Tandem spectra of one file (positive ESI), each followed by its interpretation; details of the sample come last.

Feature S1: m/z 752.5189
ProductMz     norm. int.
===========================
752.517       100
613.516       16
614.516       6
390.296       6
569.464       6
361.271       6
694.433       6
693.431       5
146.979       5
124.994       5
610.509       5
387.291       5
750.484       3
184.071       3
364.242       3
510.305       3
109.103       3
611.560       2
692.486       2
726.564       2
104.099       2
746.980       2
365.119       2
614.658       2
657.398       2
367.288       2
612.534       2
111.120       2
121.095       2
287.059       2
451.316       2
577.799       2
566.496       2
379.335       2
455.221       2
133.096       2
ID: Ion formula probably C42H75NO8P+. Retention time: 11.5 min.

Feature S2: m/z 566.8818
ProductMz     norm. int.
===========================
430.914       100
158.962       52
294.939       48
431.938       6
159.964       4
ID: Likely inorganic or metal-containing ion. Retention time: 13.1 min.

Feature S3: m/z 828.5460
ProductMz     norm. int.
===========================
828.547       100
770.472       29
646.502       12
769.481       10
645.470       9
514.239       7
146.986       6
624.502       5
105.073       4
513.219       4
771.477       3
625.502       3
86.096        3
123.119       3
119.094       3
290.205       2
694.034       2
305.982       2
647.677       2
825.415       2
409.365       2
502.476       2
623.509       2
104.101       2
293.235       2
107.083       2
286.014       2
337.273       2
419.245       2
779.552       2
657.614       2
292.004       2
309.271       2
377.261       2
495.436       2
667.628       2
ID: Assigned ions: 779.552 C45H80O8P+, 770.472 C42H70NNaO8P+, 624.502 C35H72NNaO4P+, 337.273 C21H37O3+, 86.096 C5H12N+. Ion formula probably C46H80NNaO8P+. Retention time: 11.6 min.

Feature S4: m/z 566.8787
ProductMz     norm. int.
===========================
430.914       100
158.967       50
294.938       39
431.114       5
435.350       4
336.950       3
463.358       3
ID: Likely inorganic or metal-containing ion. Retention time: 12.8 min.

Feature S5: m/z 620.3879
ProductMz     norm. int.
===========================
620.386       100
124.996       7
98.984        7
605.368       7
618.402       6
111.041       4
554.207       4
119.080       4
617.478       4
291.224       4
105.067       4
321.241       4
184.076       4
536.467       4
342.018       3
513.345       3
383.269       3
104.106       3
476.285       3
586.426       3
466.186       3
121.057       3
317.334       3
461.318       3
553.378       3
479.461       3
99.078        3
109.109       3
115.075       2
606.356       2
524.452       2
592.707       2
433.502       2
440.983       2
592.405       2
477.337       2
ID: Main product ions: 321.241 C20H33O3+, 98.984 H4O4P+. Ion formula probably C31H59NO9P+. Retention time: 11.7 min.

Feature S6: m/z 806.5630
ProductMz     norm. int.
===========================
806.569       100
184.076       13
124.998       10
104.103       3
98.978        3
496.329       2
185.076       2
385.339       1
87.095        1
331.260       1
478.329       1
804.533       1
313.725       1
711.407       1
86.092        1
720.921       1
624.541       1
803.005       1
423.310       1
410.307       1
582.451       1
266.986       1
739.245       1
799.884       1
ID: Probably PC 38:6, C46H80NO8P, as [M+H]+. Retention time: 11.4 min.

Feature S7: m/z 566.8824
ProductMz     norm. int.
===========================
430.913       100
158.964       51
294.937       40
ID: Likely inorganic or metal-containing ion. Retention time: 13.0 min.

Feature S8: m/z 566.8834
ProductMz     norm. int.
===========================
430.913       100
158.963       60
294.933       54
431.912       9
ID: Likely inorganic or metal-containing ion. Retention time: 12.9 min.

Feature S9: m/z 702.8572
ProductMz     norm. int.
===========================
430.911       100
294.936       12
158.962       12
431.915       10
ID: Probably not a sample metabolite as such: salt cluster ion, C10H10O20Na11+. Retention time: 12.9 min.

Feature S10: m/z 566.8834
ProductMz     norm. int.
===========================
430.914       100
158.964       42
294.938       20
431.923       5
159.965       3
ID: Likely inorganic or metal-containing ion. Retention time: 13.1 min.

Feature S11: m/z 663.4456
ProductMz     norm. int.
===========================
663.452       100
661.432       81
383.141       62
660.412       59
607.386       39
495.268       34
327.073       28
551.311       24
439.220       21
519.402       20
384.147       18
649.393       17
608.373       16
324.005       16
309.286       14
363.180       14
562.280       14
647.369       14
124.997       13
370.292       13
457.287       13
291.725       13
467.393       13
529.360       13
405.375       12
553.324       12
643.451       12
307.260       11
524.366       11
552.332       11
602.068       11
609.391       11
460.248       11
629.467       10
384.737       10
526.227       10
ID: Mass differences fit C4H8 to 607.386. Ion formula probably C42H64O4P+. A better scan would help confirm this. Retention time: 11.8 min.

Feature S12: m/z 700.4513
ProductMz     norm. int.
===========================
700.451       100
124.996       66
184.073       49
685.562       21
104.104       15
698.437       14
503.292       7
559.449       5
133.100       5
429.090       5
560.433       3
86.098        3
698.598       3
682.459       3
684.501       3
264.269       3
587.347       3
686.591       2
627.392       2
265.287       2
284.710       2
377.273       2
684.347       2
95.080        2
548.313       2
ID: Ion formula probably C37H67NO9P+. Class: Glycerophospholipids. Retention time: 11.4 min.

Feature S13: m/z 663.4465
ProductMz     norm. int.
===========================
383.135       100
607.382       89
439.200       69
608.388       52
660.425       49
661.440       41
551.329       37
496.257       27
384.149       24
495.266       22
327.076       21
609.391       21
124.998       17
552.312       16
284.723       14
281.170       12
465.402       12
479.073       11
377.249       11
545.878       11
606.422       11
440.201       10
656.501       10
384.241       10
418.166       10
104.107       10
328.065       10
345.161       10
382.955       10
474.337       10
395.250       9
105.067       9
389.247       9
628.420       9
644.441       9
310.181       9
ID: Mass differences fit C4H8 to 607.382. Ion formula probably C42H64O4P+. Retention time: 11.9 min.

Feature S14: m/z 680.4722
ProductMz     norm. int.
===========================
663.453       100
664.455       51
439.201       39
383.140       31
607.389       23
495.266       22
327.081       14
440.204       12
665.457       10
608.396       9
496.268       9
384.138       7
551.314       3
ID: [M+NH4]+ of C42H63O4P; best candidate, uncertain: Tris(2,4-di-tert-butylphenyl)phosphate, CC(C)(C)c1ccc(OP(=O)(Oc2ccc(C(C)(C)C)cc2C(C)(C)C)Oc2ccc(C(C)(C)C)cc2C(C)(C)C)c(C(C)(C)C)c1. A better scan would help confirm this. Retention time: 11.9 min.
Chance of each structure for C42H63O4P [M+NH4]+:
  56% Tris(2,4-di-tert-butylphenyl)phosphate, CC(C)(C)c1ccc(OP(=O)(Oc2ccc(C(C)(C)C)cc2C(C)(C)C)Oc2ccc(C(C)(C)C)cc2C(C)(C)C)c(C(C)(C)C)c1
  44% none of these

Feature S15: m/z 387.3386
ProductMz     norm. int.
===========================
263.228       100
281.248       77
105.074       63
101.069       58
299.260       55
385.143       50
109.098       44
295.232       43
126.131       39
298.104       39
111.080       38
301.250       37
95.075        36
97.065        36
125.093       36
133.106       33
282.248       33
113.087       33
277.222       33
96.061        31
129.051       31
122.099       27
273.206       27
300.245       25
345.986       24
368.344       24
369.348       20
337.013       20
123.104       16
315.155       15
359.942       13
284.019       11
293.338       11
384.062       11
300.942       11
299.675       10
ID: By mass alone: 101.069 C4H9N2O+, 97.065 C6H9O+. No confident formula. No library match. Retention time: 11.3 min.

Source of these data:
Organism or sample type: Homo sapiens
Instrument: micrOTOF-Q II
Study design: Metabolomics and lipidomics of cells infected with SARS-CoV-2 to find biomarkers of the inflammatory condition.
Sample: method: HPLC-MS, micrOTOF-Q II
Title: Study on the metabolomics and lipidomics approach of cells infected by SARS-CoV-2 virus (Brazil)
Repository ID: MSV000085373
